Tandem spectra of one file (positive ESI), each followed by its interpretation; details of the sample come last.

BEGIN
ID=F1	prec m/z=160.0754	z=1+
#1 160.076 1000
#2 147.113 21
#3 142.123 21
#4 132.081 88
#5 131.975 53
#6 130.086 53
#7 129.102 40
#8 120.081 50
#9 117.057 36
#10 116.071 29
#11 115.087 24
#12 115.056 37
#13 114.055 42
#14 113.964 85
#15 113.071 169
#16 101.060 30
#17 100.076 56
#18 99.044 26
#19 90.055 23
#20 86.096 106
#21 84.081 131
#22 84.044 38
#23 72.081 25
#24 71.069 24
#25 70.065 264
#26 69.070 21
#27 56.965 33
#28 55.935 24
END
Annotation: Ion formula probably C10H10NO+. RT = 0.6 min

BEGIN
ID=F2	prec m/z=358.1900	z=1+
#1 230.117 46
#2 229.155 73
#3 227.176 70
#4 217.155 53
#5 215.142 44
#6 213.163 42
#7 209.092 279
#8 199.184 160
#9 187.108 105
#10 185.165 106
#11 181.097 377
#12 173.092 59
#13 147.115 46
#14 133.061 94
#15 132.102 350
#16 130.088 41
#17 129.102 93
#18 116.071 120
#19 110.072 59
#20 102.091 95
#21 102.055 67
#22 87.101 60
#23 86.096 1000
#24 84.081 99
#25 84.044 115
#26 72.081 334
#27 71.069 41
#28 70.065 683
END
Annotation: Low-mass fragments fit 116.071 C5H10NO2+, 102.055 C4H8NO2+, 86.096 C5H12N+, 84.081 C5H10N+, 84.044 C4H6NO+, 72.081 C4H10N+, 70.065 C4H8N+. No confident formula. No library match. RT = 1.3 min

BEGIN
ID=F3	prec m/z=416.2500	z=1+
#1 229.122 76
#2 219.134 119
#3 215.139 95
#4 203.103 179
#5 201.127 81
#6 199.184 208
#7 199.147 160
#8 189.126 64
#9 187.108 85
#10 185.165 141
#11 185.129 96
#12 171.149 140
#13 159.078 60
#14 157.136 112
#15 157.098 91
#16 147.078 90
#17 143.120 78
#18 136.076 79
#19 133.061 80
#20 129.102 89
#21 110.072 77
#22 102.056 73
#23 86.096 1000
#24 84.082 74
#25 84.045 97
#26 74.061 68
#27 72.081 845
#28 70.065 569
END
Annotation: C18H34N5O6+; most likely C18H33N5O6 as [M+H]+. No structure assigned. RT = 1.3 min.
Peak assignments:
229.122 = C15H17O2+
219.134 = C9H19N2O4+
215.139 = C10H19N2O3+
203.103 = C8H15N2O4+
201.127 = C14H17O+
199.147 = C15H19+
187.108 = C8H15N2O3+
185.165 = C10H21N2O+
185.129 = C9H17N2O2+
171.149 = C9H19N2O+
157.098 = C7H13N2O2+
136.076 = C8H10NO+
133.061 = C4H9N2O3+
129.102 = C6H13N2O+
102.056 = C4H8NO2+
86.096 = C5H12N+
84.082 = C5H10N+
84.045 = C4H6NO+
74.061 = C3H8NO+
72.081 = C4H10N+
70.065 = C4H8N+

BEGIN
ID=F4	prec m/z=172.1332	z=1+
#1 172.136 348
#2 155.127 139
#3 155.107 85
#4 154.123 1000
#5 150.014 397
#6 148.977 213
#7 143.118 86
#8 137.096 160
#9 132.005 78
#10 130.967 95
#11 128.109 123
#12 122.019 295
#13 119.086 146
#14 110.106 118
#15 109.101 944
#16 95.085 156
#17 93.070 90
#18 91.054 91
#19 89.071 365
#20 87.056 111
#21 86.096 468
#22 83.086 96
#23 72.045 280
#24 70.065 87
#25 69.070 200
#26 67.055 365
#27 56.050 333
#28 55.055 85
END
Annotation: C9H18NO2+; most likely C9H17NO2 as [M+H]+. No structure assigned. RT = 2.3 min.
Chance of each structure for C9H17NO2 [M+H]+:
gabapentin, NCC1(CC(=O)O)CCCCC1: 34%
not listed: 66%
Peak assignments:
155.107 = C9H15O2+ loss of NH3
154.123 = C9H16NO+ loss of H2O
137.096 = C9H13O+ loss of H2O + NH3
119.086 = C9H11+ loss of 2 H2O + NH3
109.101 = C8H13+ loss of CH5NO2
95.085 = C7H11+ loss of C2H7NO2
93.070 = C7H9+ loss of C2H9NO2
91.054 = C7H7+ loss of C2H11NO2
86.096 = C5H12N+ loss of C4H6O2
83.086 = C6H11+ loss of C3H7NO2
72.045 = C3H6NO+
70.065 = C4H8N+
69.070 = C5H9+
67.055 = C5H7+
56.050 = C3H6N+
55.055 = C4H7+

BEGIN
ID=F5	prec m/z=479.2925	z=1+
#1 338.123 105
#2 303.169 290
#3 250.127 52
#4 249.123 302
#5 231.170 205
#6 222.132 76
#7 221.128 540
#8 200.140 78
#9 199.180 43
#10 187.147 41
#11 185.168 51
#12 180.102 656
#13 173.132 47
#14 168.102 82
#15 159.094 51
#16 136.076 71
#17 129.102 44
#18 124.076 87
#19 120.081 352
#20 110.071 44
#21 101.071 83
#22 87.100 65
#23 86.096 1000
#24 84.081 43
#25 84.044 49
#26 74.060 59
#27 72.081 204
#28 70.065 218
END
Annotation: Low-mass fragments fit 120.081 C8H10N+, 101.071 C4H9N2O+, 86.096 C5H12N+, 74.060 C3H8NO+, 72.081 C4H10N+, 70.065 C4H8N+. Candidate ion formulas, none certain: C26H43N2O4S+ (91% of fragment height). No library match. RT = 2.8 min

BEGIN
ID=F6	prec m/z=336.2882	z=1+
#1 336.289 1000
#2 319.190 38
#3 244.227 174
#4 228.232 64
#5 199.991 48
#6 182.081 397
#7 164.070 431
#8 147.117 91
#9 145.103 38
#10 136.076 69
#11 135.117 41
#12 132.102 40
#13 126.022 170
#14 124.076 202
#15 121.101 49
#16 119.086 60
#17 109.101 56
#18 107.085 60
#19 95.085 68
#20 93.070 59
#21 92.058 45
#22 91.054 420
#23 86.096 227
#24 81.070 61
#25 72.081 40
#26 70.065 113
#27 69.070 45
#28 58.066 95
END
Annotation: C21H38NO2+; most likely C21H38NO2 as [M]+. No structure assigned. RT = 3.0 min.
Chance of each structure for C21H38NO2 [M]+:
C[N+](C)(CCCCCCCCCCC(O)CO)Cc1ccccc1 (in silico): 20%
not listed: 80%
Peak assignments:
336.289 = precursor
244.227 = C14H30NO2+ loss of C7H8
228.232 = C14H30NO+
147.117 = C11H15+
136.076 = C8H10NO+
135.117 = C10H15+
132.102 = C6H14NO2+
124.076 = C7H10NO+
121.101 = C9H13+
119.086 = C9H11+
109.101 = C8H13+
107.085 = C8H11+
95.085 = C7H11+
93.070 = C7H9+
91.054 = C7H7+
86.096 = C5H12N+
81.070 = C6H9+
72.081 = C4H10N+
70.065 = C4H8N+
69.070 = C5H9+
58.066 = C3H8N+

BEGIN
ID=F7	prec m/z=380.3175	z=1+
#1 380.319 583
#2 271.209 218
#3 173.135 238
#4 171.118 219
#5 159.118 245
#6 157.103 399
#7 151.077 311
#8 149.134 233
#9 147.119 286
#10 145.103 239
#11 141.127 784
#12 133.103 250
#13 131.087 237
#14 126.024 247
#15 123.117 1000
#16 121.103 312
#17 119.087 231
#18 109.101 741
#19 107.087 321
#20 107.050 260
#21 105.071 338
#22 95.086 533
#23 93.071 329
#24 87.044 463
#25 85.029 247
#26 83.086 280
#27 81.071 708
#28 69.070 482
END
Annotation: Ion formula probably C23H42NO3+. RT = 4.7 min.
Peak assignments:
380.319 = precursor
171.118 = C13H15+
149.134 = C11H17+
141.127 = C9H17O+
123.117 = C9H15+
119.087 = C9H11+
109.101 = C8H13+
107.087 = C8H11+
107.050 = C7H7O+
105.071 = C8H9+
95.086 = C7H11+
93.071 = C7H9+
87.044 = C4H7O2+
85.029 = C4H5O2+
83.086 = C6H11+
81.071 = C6H9+
69.070 = C5H9+

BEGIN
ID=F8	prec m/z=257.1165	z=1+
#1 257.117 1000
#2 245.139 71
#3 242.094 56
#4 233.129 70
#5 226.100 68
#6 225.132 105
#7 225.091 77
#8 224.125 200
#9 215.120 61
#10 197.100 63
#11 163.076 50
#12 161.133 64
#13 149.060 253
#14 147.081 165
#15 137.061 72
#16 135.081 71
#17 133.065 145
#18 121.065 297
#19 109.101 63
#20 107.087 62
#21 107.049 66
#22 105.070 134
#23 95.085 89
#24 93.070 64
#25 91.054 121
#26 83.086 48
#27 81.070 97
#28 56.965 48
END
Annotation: [M+H]+ of C16H16O3; a weak lead is 3-methoxy-5-[(E)-2-(4-methoxyphenyl)ethenyl]phenol, COc1ccc(C=Cc2cc(O)cc(OC)c2)cc1 or something close to it. Class: Stilbenes. RT = 4.9 min.
Peak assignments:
257.117 = precursor
242.094 = C15H14O3+•
226.100 = C15H14O2+•
225.091 = C15H13O2+ loss of CH4O
163.076 = C10H11O2+ loss of C6H6O
149.060 = C9H9O2+
147.081 = C10H11O+
137.061 = C8H9O2+
135.081 = C9H11O+
133.065 = C9H9O+
121.065 = C8H9O+
109.101 = C8H13+
107.087 = C8H11+
107.049 = C7H7O+
105.070 = C8H9+
95.085 = C7H11+
93.070 = C7H9+
91.054 = C7H7+
83.086 = C6H11+
81.070 = C6H9+

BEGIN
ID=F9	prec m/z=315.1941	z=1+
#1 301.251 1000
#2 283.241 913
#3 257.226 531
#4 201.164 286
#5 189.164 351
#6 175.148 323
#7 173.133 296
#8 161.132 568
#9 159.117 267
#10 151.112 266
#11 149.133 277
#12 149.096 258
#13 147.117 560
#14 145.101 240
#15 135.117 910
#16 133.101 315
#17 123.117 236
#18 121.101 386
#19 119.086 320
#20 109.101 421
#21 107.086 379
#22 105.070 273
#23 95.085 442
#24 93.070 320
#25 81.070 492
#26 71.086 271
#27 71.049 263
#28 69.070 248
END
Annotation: Low-mass fragments fit 173.133 C13H17+, 161.132 C12H17+, 159.117 C12H15+, 149.133 C11H17+, 147.117 C11H15+, 145.101 C11H13+, 135.117 C10H15+, 133.101 C10H13+, 123.117 C9H15+, 121.101 C9H13+, 119.086 C9H11+, 109.101 C8H13+, 107.086 C8H11+, 105.070 C8H9+, 95.085 C7H11+, 93.070 C7H9+, 81.070 C6H9+, 71.086 C5H11+, 69.070 C5H9+. No confident formula. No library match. RT = 5.4 min

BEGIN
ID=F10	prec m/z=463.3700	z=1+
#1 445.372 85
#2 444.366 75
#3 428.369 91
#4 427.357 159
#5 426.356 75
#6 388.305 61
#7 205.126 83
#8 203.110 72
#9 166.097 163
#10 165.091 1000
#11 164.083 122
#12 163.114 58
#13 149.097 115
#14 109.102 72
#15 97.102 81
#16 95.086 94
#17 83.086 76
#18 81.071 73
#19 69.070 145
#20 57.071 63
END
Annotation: Low-mass fragments fit 109.102 C8H13+, 97.102 C7H13+, 95.086 C7H11+, 83.086 C6H11+, 81.071 C6H9+, 69.070 C5H9+, 57.071 C4H9+. No confident formula. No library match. RT = 5.9 min

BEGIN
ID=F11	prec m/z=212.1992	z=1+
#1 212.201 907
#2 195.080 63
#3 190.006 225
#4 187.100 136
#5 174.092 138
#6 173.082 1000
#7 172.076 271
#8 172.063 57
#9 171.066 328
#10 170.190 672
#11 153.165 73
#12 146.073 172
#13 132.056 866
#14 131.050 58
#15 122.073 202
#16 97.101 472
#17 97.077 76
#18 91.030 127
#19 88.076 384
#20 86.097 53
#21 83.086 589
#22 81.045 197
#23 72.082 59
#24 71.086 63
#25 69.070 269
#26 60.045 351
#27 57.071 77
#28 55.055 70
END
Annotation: Ion formula probably C13H26NO+. RT = 6.8 min

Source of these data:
Source: Mus musculus
Instrument: Q Exactive
Sample metadata: material: feces; time: age 11.5 weeks; treatment: air (control); medium: high-fat diet; health: healthy; genotype: Ldlr knockout; method: RPLC positive mode Q Exactive
Project: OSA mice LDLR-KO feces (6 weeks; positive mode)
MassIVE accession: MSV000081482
